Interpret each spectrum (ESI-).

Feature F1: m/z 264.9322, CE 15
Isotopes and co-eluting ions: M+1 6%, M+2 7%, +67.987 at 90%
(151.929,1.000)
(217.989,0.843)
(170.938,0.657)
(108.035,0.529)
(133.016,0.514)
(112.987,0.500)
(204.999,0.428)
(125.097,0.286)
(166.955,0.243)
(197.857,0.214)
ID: Reads as inorganic or metal-containing ion. A better scan would help confirm this. Estimated probability 0.78. It comes off at 771 s.

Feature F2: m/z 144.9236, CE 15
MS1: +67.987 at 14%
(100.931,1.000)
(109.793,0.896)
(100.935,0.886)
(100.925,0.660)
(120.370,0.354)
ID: Reads as inorganic or metal-containing ion. Estimated probability 0.80. It comes off at 644 s.

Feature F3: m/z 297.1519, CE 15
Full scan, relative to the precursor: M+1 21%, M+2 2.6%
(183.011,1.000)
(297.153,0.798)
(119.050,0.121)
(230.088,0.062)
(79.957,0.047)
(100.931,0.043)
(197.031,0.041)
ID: The ion is C16H25O3S-. A better scan would help confirm this. It comes off at 666 s.

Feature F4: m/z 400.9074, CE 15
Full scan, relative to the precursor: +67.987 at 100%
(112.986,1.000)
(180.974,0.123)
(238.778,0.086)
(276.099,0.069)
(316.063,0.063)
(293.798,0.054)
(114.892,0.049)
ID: Reads as inorganic or metal-containing ion. A better scan would help confirm this. Estimated probability 0.78. It comes off at 804 s.

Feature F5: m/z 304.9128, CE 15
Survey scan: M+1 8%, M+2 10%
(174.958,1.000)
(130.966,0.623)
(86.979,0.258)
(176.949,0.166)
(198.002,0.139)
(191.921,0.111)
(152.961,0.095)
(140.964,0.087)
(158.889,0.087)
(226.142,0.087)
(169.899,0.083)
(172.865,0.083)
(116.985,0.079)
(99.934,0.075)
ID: Reads as inorganic or metal-containing ion. A better scan would help confirm this. Estimated probability 0.77. It comes off at 810 s.

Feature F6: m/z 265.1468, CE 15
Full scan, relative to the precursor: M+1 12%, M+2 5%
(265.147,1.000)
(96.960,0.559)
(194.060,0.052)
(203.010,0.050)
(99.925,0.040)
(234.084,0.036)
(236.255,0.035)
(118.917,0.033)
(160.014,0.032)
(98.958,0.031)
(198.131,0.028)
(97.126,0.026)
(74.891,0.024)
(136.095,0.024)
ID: C12H25O4S-; most likely C12H26O4S as [M-H]-. No structure assigned. Class: Organic sulfuric acids and derivatives. Estimated probability 0.84. It comes off at 661 s.
Peaks: 265.147 precursor | 96.960 HO4S- loss of C12H24
Structure candidates for C12H26O4S [M-H]-, most likely first: Dodecyl sulfate, CCCCCCCCCCCCOS(=O)(=O)O, p=0.29 | 2-butyloctyl hydrogen sulfate, CCCCCCC(CCCC)COS(=O)(=O)O, p=0.06 | dodecan-5-yl hydrogen sulfate, CCCCCCCC(CCCC)OS(=O)(=O)O, p=0.04 | 10-methylundecyl hydrogen sulfate, CC(C)CCCCCCCCCOS(=O)(=O)O, p=0.04 | something else, p=0.57

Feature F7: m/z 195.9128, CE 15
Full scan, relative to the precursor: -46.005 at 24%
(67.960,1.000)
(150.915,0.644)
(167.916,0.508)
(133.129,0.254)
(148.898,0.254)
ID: Reads as inorganic or metal-containing ion. A better scan would help confirm this. Estimated probability 0.78. It comes off at 850 s.

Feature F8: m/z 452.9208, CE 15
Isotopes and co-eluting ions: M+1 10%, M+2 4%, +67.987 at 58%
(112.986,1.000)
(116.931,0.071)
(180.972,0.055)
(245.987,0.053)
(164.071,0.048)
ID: Likely salt cluster ion: C7H7O14Na6-. Estimated probability 0.96. It comes off at 805 s.

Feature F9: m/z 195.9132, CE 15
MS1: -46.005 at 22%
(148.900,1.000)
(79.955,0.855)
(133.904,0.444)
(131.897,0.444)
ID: The ion is C5HCl3NO-. A better scan would help confirm this. Some main peaks are unassigned, so the spectrum may be mixed. It comes off at 827 s.

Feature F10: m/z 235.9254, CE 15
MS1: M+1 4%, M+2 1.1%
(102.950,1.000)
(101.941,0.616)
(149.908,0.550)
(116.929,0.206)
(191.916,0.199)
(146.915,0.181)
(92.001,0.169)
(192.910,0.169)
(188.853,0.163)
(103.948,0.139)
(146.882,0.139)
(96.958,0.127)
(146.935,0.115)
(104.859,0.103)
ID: Reads as inorganic or metal-containing ion. A better scan would help confirm this. Estimated probability 0.78. It comes off at 824 s.

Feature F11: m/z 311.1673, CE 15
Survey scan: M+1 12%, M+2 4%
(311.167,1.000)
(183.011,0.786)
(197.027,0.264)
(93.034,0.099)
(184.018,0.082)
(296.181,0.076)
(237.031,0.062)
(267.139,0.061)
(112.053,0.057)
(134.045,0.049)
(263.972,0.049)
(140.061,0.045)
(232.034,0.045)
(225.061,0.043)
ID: C17H27O3S-; most likely C17H28O3S as [M-H]-. No structure assigned. Estimated probability 0.78. It comes off at 752 s.
Peaks: 311.167 precursor | 197.027 C9H9O3S- loss of C8H18 | 183.011 C8H7O3S- loss of C9H20 | 93.034 C6H5O-
Structure candidates for C17H28O3S [M-H]-, most likely first: 4-undecylbenzenesulfonic acid, CCCCCCCCCCCc1ccc(S(=O)(=O)O)cc1, p=0.20 | something else, p=0.80

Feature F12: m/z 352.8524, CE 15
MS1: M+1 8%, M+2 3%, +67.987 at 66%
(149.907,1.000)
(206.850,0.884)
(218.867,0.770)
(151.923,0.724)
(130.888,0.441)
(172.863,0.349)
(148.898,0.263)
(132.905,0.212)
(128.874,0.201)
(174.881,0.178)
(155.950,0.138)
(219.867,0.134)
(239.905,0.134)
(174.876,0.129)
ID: Reads as inorganic or metal-containing ion. A better scan would help confirm this. Estimated probability 0.78. It comes off at 831 s.

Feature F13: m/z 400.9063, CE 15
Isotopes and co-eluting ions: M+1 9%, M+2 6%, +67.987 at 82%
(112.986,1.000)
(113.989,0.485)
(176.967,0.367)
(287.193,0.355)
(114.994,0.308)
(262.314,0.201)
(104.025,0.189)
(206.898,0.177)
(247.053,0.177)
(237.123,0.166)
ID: Likely salt cluster ion: C6H6O12Na4K-. A better scan would help confirm this. Estimated probability 0.94. It comes off at 767 s.

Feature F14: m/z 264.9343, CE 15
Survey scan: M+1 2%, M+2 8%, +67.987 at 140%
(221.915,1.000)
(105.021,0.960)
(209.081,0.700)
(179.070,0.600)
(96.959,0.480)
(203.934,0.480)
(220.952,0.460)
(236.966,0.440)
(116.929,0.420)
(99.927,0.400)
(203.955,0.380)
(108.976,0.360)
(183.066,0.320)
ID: Reads as inorganic or metal-containing ion. A better scan would help confirm this. Estimated probability 0.78. It comes off at 712 s.

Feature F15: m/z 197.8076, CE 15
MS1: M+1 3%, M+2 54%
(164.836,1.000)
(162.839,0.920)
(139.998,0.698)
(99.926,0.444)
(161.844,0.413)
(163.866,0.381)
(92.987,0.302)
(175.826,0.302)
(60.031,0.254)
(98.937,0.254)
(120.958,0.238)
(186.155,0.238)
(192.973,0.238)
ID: Reads as inorganic or metal-containing ion. A better scan would help confirm this. Estimated probability 0.78. It comes off at 817 s.

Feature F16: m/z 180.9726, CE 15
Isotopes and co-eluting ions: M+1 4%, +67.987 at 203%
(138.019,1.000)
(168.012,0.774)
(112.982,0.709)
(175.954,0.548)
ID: Best ion formula, uncertain: C3HF3NaO4-. Another ion of the same compound would help confirm this. Some main peaks are unassigned, so the spectrum may be mixed. It comes off at 778 s.

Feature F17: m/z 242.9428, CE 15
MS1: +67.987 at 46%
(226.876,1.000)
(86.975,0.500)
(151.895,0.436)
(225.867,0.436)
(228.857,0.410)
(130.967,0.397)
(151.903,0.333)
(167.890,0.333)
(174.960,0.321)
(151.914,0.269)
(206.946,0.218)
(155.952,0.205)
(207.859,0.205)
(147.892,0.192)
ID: Reads as inorganic or metal-containing ion. Estimated probability 0.80. It comes off at 828 s.

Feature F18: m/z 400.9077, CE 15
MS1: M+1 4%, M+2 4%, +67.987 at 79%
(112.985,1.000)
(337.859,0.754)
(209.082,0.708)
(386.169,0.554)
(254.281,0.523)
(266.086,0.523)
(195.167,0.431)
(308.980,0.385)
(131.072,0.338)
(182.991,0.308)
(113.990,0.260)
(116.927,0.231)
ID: Likely salt cluster ion: C6H6O12Na4K-. A better scan would help confirm this. Estimated probability 0.94. It comes off at 728 s.

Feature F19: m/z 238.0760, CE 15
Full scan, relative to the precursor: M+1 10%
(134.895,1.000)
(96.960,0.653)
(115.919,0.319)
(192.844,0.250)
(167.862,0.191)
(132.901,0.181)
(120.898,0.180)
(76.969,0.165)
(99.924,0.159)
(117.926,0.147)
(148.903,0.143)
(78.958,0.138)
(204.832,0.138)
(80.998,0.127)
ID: Reads as multiply charged ion. Another ion of the same compound would help confirm this. Estimated probability 0.90. It comes off at 816 s.

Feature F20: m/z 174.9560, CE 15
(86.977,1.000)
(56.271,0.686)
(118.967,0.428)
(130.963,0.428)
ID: Reads as inorganic or metal-containing ion. A better scan would help confirm this. Estimated probability 0.78. It comes off at 819 s.

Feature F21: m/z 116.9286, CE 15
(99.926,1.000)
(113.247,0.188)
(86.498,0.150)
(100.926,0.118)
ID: Reads as inorganic or metal-containing ion. A better scan would help confirm this. Estimated probability 0.78. It comes off at 656 s.

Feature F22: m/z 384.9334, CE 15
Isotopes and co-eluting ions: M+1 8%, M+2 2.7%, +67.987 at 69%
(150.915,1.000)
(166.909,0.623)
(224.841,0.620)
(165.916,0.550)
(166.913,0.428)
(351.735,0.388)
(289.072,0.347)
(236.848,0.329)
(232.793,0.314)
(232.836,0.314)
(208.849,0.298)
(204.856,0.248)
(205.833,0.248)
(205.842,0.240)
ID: Reads as inorganic or metal-containing ion. A better scan would help confirm this. Estimated probability 0.75. It comes off at 807 s.

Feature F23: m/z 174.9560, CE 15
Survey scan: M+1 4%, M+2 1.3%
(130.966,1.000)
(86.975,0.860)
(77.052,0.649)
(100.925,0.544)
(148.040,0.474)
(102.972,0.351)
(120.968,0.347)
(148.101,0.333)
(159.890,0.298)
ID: Reads as inorganic or metal-containing ion. A better scan would help confirm this. Estimated probability 0.78. It comes off at 809 s.

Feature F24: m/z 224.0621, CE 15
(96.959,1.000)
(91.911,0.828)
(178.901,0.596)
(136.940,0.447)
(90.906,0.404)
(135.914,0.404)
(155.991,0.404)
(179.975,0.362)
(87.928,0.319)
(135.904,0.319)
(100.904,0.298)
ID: Reads as multiply charged ion. Another ion of the same compound would help confirm this. Estimated probability 0.90. It comes off at 823 s.

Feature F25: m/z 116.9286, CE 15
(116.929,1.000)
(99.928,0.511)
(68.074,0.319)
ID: Reads as inorganic or metal-containing ion. A better scan would help confirm this. Estimated probability 0.78. It comes off at 716 s.

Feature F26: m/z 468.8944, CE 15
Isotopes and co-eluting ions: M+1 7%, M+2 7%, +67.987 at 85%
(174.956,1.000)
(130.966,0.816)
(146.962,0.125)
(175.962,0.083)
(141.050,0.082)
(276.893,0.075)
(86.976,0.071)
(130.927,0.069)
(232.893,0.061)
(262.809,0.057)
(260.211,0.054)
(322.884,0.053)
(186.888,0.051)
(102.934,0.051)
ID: Reads as inorganic or metal-containing ion. A better scan would help confirm this. Estimated probability 0.71. It comes off at 808 s.

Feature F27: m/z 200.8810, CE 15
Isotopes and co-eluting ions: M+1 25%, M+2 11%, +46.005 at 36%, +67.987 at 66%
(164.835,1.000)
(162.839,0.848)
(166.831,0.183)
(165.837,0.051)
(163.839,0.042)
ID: Reads as inorganic or metal-containing ion. Estimated probability 0.80. It comes off at 816 s.

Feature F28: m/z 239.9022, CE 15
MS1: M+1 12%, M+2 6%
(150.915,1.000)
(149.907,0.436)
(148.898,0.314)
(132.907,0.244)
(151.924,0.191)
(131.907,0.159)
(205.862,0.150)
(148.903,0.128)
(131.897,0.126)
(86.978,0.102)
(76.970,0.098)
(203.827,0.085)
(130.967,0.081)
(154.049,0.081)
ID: Reads as inorganic or metal-containing ion. A better scan would help confirm this. Estimated probability 0.78. It comes off at 831 s.

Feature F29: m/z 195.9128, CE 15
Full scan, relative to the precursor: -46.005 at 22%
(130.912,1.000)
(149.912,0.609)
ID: The ion is C5HCl3NO-. A better scan would help confirm this. Some main peaks are unassigned, so the spectrum may be mixed. It comes off at 835 s.

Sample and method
Instrument: Waters SYNAPT G2-S
